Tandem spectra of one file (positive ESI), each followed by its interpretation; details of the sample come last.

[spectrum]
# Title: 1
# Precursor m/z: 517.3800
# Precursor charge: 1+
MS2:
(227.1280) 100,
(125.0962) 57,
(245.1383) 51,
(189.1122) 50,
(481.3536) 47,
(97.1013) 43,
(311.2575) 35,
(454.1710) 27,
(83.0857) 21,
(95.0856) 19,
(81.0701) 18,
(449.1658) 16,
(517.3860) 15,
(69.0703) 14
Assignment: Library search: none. No formula scored well. Fragments with one fitting formula: 97.1013 C7H13+, 95.0856 C7H11+, 83.0857 C6H11+. tR 5.3 min.

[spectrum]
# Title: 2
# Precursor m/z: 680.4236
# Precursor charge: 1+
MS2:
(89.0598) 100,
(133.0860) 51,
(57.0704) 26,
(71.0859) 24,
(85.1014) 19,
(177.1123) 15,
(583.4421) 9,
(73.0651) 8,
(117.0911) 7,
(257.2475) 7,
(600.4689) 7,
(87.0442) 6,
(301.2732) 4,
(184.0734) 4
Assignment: [M+NH4]+ of C30H62O13S; a weak lead is CCCCCCCCCCCCOCCOCCOCCOCCOCCOCCOCCOCCOCCOS(=O)(=O)O or something close to it. Likely class: Organic sulfuric acids and derivatives. (p = 0.56). tR 5.2 min.
Candidates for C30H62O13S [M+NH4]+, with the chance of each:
- 56% CCCCCCCCCCCCOCCOCCOCCOCCOCCOCCOCCOCCOCCOS(=O)(=O)O
- 44% something else

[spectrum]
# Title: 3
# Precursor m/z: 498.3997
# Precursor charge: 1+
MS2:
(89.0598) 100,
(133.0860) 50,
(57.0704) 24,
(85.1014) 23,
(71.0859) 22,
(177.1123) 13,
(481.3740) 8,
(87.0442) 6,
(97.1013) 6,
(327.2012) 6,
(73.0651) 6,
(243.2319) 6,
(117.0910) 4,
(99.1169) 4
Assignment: [M+NH4]+ of C25H52O8; a weak lead is CCCCCCCCCCCOCCOCCOCCOCCOCCOCCOCCO or something close to it. Likely class: Organooxygen compounds. (p = 0.54). tR 5.4 min.
Candidates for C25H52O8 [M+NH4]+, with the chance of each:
- 54% CCCCCCCCCCCOCCOCCOCCOCCOCCOCCOCCO
- 46% something else

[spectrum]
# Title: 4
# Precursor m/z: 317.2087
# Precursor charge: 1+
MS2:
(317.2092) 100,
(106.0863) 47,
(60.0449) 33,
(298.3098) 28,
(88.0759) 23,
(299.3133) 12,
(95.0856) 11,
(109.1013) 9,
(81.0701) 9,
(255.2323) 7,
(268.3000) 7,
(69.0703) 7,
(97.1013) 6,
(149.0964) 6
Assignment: Tentative composition C15H29N2O5+. The call may need more than this one scan. (p = 0.51). tR 5.3 min.

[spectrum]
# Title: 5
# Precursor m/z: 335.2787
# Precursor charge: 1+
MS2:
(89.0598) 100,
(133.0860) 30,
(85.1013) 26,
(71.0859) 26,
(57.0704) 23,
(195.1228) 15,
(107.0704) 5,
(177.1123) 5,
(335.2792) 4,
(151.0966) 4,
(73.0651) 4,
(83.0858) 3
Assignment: [M+H]+ of C18H38O5; a weak lead is 2-[2-[2-(2-decoxyethoxy)ethoxy]ethoxy]ethanol, CCCCCCCCCCOCCOCCOCCOCCO or something close to it. Likely class: Organooxygen compounds. (p = 0.70). tR 5.2 min.
Candidates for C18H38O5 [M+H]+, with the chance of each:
- 70% 2-[2-[2-(2-decoxyethoxy)ethoxy]ethoxy]ethanol, CCCCCCCCCCOCCOCCOCCOCCO
- 30% something else

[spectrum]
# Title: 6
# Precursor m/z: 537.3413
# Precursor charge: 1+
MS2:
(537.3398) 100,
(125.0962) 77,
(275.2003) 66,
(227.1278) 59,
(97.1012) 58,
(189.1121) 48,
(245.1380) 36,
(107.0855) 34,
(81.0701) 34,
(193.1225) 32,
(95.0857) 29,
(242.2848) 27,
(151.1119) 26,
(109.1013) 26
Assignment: Tentative composition C28H50NaO8+. tR 5.3 min.

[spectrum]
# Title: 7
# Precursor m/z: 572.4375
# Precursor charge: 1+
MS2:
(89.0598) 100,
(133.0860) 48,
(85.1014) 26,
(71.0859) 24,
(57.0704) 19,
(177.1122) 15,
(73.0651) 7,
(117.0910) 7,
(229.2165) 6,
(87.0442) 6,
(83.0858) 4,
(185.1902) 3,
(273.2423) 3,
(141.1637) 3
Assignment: [M+NH4]+ of C28H58O10; a weak lead is CCCCCCCCCCOCCOCCOCCOCCOCCOCCOCCOCCOCCO or something close to it. Likely class: Organooxygen compounds. (p = 0.54). tR 5.2 min.
Candidates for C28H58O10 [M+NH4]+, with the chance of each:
- 54% CCCCCCCCCCOCCOCCOCCOCCOCCOCCOCCOCCOCCO
- 4% CC(C)CCCCCCCOCCOCCOCCOCCOCCOCCOCCOCCOCCO
- 42% something else

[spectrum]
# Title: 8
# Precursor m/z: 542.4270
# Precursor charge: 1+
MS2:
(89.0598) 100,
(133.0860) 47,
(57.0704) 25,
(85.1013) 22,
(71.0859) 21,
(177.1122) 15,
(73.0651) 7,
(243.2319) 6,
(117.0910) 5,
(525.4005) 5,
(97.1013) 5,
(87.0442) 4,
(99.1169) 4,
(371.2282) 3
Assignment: [M+NH4]+ of C27H56O9; a weak lead is CCCCCCCCCCCOCCOCCOCCOCCOCCOCCOCCOCCO or something close to it. (p = 0.60). tR 5.3 min.
Candidates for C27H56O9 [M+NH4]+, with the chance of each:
- 60% CCCCCCCCCCCOCCOCCOCCOCCOCCOCCOCCOCCO
- 40% something else

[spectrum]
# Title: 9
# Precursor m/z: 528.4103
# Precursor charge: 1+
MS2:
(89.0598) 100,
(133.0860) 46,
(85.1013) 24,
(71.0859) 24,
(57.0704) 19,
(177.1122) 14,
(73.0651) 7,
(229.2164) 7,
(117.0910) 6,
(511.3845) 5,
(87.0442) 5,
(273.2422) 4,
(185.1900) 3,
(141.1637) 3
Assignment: Likely CCCCCCCCCCOCCOCCOCCOCCOCCOCCOCCOCCO or a close isomer (C26H54O9, [M+NH4]+). Likely class: Organooxygen compounds. (p = 0.71). tR 5.2 min.
Candidates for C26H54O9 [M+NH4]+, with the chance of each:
- 71% CCCCCCCCCCOCCOCCOCCOCCOCCOCCOCCOCCO
- 29% something else

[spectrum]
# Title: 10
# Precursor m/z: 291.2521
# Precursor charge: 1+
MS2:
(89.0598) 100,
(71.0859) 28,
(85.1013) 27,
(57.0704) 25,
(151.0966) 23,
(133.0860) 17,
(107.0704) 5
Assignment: [M+H]+ of C16H34O4; a weak lead is 2-[2-(2-decoxyethoxy)ethoxy]ethanol, CCCCCCCCCCOCCOCCOCCO or something close to it. (p = 0.54). tR 5.2 min.
Candidates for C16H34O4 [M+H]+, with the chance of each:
- 54% 2-[2-(2-decoxyethoxy)ethoxy]ethanol, CCCCCCCCCCOCCOCCOCCO
- 4% 2-[2-(2-decan-2-yloxyethoxy)ethoxy]ethanol, CCCCCCCCC(C)OCCOCCOCCO
- 42% something else

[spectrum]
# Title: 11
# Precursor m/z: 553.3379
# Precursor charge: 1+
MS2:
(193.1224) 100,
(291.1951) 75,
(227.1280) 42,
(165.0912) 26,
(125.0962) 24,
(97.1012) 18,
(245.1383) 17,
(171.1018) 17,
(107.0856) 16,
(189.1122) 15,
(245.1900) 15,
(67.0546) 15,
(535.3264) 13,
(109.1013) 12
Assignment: Tentative composition C28H50NaO9+. tR 5.3 min.

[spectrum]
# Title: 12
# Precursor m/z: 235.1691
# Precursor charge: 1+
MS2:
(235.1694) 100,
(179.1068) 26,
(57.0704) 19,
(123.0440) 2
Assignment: [M+H]+ of C15H22O2; a weak lead is 3,5-Ditert-butyl-4-hydroxybenzaldehyde, CC(C)(C)c1cc(C=O)cc(C(C)(C)C)c1O or something close to it. (p = 0.59). tR 5.2 min.
Candidates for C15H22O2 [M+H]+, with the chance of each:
- 44% 3,5-Ditert-butyl-4-hydroxybenzaldehyde, CC(C)(C)c1cc(C=O)cc(C(C)(C)C)c1O
- 6% 3,5-Di-tert-butylsalicylaldehyde, CC(C)(C)c1cc(C=O)c(O)c(C(C)(C)C)c1
- 50% something else

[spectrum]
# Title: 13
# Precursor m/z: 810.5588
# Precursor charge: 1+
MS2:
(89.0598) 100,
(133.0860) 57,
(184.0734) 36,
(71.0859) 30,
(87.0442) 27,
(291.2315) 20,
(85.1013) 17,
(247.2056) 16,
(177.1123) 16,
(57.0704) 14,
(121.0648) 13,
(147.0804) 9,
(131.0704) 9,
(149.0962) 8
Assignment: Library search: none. No formula scored well. Fragments with one fitting formula: 89.0598 C4H9O2+, 87.0442 C4H7O2+, 71.0859 C5H11+. Possible markers: 89.0598 (polyethylene glycol unit). tR 5.3 min.

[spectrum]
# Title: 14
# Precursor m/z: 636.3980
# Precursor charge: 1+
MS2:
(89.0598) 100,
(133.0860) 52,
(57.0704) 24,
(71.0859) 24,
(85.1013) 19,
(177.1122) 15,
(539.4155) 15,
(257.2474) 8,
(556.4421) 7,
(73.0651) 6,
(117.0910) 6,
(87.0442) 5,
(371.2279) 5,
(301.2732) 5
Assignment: Likely formula C28H58O12S ([M+NH4]+, ion C28H62NO12S+). Likely class: Organic sulfuric acids and derivatives. (p = 0.82). tR 5.2 min.
Candidates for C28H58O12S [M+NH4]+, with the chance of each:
- 50% CCCCCCCCCCCCOCCOCCOCCOCCOCCOCCOCCOCCOS(=O)(=O)O
- 50% something else

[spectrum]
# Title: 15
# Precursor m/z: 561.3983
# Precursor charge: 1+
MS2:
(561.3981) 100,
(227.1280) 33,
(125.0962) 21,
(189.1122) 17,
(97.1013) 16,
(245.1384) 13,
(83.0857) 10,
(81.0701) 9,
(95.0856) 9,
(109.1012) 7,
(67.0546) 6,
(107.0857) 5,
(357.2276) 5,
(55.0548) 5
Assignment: [M+Na]+ of C28H58O9; a weak lead is Octaethylene glycol monododecyl ether, CCCCCCCCCCCCOCCOCCOCCOCCOCCOCCOCCOCCO or something close to it. Likely class: Organooxygen compounds. This ion alone may not settle the call. (p = 0.70). tR 5.2 min.

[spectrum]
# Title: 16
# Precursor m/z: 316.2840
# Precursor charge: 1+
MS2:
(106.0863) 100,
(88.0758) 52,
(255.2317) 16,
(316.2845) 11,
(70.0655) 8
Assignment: Likely N,N-bis(2-hydroxyethyl)tetradecanamide, CCCCCCCCCCCCCC(=O)N(CCO)CCO or a close isomer (C18H37NO3, [M+H]+). Likely class: Fatty Acyls. (p = 0.73). tR 5.2 min.
Candidates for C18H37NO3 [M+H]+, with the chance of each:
- 73% N,N-bis(2-hydroxyethyl)tetradecanamide, CCCCCCCCCCCCCC(=O)N(CCO)CCO
- 27% something else

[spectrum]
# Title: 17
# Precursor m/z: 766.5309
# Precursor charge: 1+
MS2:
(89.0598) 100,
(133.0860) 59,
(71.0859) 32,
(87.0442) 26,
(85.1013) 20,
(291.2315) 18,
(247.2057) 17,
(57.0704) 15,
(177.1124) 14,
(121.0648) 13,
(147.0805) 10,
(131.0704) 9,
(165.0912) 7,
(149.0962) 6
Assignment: [M+NH4]+ of C39H72O13; a weak lead is CCCCCCCCCc1ccc(OCCOCCOCCOCCOCCOCCOCCOCCOCCOCCOCCOCCO)cc1 or something close to it. (p = 0.52). tR 5.3 min.
Candidates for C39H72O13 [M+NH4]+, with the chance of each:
- 33% CCCCCCCCCc1ccc(OCCOCCOCCOCCOCCOCCOCCOCCOCCOCCOCCOCCO)cc1
- 4% CCCCCCC(C)(C)c1ccc(OCCOCCOCCOCCOCCOCCOCCOCCOCCOCCOCCOCCO)cc1
- 63% something else

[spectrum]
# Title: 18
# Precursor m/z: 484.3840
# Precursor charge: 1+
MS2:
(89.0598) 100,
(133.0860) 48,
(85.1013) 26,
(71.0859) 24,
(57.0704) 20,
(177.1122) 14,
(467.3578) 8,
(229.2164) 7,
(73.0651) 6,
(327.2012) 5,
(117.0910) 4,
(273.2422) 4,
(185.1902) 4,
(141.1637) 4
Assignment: [M+NH4]+ of C24H50O8; a weak lead is CCCCCCCCCCOCCOCCOCCOCCOCCOCCOCCO or something close to it. Likely class: Organooxygen compounds. (p = 0.68). tR 5.2 min.
Candidates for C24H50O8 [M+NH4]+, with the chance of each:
- 68% CCCCCCCCCCOCCOCCOCCOCCOCCOCCOCCO
- 32% something else

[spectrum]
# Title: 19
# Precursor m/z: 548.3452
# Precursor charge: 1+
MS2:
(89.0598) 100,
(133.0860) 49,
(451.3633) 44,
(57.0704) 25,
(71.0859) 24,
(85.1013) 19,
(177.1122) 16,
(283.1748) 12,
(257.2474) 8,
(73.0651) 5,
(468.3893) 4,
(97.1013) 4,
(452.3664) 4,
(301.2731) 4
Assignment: [M+NH4]+ of C24H50O10S; a weak lead is CCCCCCCCCCCCOCCOCCOCCOCCOCCOCCOS(=O)(=O)O or something close to it. (p = 0.59). tR 5.2 min.
Candidates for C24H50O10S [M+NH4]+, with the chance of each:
- 59% CCCCCCCCCCCCOCCOCCOCCOCCOCCOCCOS(=O)(=O)O
- 41% something else

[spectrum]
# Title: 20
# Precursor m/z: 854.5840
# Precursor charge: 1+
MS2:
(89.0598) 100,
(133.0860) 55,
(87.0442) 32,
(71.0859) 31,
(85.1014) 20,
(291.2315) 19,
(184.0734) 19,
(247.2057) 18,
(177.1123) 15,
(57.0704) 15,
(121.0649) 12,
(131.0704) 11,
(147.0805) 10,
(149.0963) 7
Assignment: [M+NH4]+ of C43H80O15; a weak lead is CCCCCCCCCc1ccc(OCCOCCOCCOCCOCCOCCOCCOCCOCCOCCOCCOCCOCCOCCO)cc1 or something close to it. Likely class: Phenol ethers. (p = 0.52). tR 5.3 min.
Candidates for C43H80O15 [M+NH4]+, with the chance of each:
- 33% CCCCCCCCCc1ccc(OCCOCCOCCOCCOCCOCCOCCOCCOCCOCCOCCOCCOCCOCCO)cc1
- 6% CCC(C)CCC(CC)c1ccc(OCCOCCOCCOCCOCCOCCOCCOCCOCCOCCOCCOCCOCCOCCO)cc1
- 4% CCCCCCC(C)(C)c1ccc(OCCOCCOCCOCCOCCOCCOCCOCCOCCOCCOCCOCCOCCOCCO)cc1
- 57% something else

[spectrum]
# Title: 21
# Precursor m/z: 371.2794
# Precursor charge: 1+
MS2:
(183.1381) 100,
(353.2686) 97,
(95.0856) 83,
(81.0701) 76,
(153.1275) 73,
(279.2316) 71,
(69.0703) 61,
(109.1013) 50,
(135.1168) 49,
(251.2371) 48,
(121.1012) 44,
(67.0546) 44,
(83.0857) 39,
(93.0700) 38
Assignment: Tentatively the lipid MG 18:2;O (C21H38O5, [M+H]+). (p = 0.55). tR 5.2 min.

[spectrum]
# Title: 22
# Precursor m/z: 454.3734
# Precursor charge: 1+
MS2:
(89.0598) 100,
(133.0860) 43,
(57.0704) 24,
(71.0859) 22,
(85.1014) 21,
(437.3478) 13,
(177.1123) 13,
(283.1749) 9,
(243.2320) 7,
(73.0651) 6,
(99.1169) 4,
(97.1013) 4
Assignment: [M+NH4]+ of C23H48O7; a weak lead is CCCCCCCCCCCOCCOCCOCCOCCOCCOCCO or something close to it. Likely class: Organooxygen compounds. (p = 0.67). tR 5.3 min.
Candidates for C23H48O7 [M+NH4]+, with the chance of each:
- 67% CCCCCCCCCCCOCCOCCOCCOCCOCCOCCO
- 33% something else

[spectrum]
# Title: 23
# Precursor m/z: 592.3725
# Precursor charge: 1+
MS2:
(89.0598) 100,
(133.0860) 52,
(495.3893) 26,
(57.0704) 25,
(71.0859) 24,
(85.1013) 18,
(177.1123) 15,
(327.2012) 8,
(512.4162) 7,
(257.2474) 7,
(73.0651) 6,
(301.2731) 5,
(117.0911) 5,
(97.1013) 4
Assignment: [M+NH4]+ of C26H54O11S; a weak lead is CCCCCCCCCCCCOCCOCCOCCOCCOCCOCCOCCOS(=O)(=O)O or something close to it. Likely class: Organic sulfuric acids and derivatives. (p = 0.56). tR 5.2 min.
Candidates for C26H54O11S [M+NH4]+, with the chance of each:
- 56% CCCCCCCCCCCCOCCOCCOCCOCCOCCOCCOCCOS(=O)(=O)O
- 44% something else

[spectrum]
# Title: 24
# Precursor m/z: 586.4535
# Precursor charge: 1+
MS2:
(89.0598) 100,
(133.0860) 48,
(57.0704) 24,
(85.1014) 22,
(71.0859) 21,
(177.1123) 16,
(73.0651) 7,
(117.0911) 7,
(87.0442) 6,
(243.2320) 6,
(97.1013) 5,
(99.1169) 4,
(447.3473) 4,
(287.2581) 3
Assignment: [M+NH4]+ of C29H60O10; a weak lead is CCCCCCCCCCCOCCOCCOCCOCCOCCOCCOCCOCCOCCO or something close to it. (p = 0.62). tR 5.3 min.
Candidates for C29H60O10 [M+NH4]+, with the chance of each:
- 62% CCCCCCCCCCCOCCOCCOCCOCCOCCOCCOCCOCCOCCO
- 38% something else

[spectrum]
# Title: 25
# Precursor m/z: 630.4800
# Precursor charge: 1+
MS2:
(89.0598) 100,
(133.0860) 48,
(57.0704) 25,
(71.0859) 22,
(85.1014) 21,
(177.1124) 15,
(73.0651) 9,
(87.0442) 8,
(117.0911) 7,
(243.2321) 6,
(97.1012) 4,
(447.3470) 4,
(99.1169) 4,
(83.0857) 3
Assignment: [M+NH4]+ of C31H64O11; a weak lead is CCCCCCCCCCCOCCOCCOCCOCCOCCOCCOCCOCCOCCOCCO or something close to it. (p = 0.60). tR 5.3 min.
Candidates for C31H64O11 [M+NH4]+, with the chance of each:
- 60% CCCCCCCCCCCOCCOCCOCCOCCOCCOCCOCCOCCOCCOCCO
- 40% something else

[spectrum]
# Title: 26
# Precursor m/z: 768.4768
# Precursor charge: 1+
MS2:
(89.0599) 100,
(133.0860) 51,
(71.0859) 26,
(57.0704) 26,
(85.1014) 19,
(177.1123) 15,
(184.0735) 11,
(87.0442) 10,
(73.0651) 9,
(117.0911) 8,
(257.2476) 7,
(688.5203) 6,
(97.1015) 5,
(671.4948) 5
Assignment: Tentative composition C34H74NO15S+. (p = 0.58). tR 5.2 min.
Candidates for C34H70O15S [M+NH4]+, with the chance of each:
- 49% CCCCCCCCCCCCOCCOCCOCCOCCOCCOCCOCCOCCOCCOCCOCCOS(=O)(=O)O
- 51% something else

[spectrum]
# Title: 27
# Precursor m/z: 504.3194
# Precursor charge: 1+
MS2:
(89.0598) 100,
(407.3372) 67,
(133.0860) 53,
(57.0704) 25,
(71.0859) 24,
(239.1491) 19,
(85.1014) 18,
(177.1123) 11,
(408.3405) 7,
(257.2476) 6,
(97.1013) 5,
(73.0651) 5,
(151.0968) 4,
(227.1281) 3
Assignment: Likely C12-alkyl-5-ethoxy-sulfate, CCCCCCCCCCCCOCCOCCOCCOCCOCCOS(=O)(=O)O or a close isomer (C22H46O9S, [M+NH4]+). (p = 0.73). tR 5.2 min.
Candidates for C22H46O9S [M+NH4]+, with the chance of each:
- 73% C12-alkyl-5-ethoxy-sulfate, CCCCCCCCCCCCOCCOCCOCCOCCOCCOS(=O)(=O)O
- 27% something else

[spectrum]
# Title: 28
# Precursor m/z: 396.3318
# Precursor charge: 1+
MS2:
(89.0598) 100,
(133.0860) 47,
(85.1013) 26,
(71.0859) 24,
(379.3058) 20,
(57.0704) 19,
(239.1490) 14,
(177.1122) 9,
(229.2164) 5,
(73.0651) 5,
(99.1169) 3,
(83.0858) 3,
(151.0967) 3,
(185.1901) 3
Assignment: [M+NH4]+ of C20H42O6; a weak lead is 2-[2-[2-[2-(2-decoxyethoxy)ethoxy]ethoxy]ethoxy]ethanol, CCCCCCCCCCOCCOCCOCCOCCOCCO or something close to it. Likely class: Organooxygen compounds. (p = 0.53). tR 5.2 min.
Candidates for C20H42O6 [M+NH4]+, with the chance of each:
- 53% 2-[2-[2-[2-(2-decoxyethoxy)ethoxy]ethoxy]ethoxy]ethanol, CCCCCCCCCCOCCOCCOCCOCCOCCO
- 6% CCCCC(C)CCCCOCCOCCOCCOCCOCCO
- 5% CCCCCCC(C)CCOCCOCCOCCOCCOCCO
- 4% CC(C)CCCCCCCOCCOCCOCCOCCOCCO
- 4% CCCCCC(C)CCCOCCOCCOCCOCCOCCO
- 28% something else

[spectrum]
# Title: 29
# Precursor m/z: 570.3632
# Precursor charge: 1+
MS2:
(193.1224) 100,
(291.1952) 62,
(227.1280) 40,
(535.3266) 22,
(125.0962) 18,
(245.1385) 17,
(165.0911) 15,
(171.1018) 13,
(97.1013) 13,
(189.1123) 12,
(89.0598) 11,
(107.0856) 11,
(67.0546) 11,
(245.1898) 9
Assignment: Tentative composition C28H53NNaO9+. This ion alone may not settle the call. (p = 0.86). tR 5.3 min.

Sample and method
Species: Homo sapiens
MS platform: Q Exactive
Extract: ethanol-water (9:1)
Method: C18 positive ESI, Q Exactive
Clinical group: healthy
Material: arm skin
Title: Amerindians UrbanizationGradient
Tags: feces, urine, skin, urban
Repository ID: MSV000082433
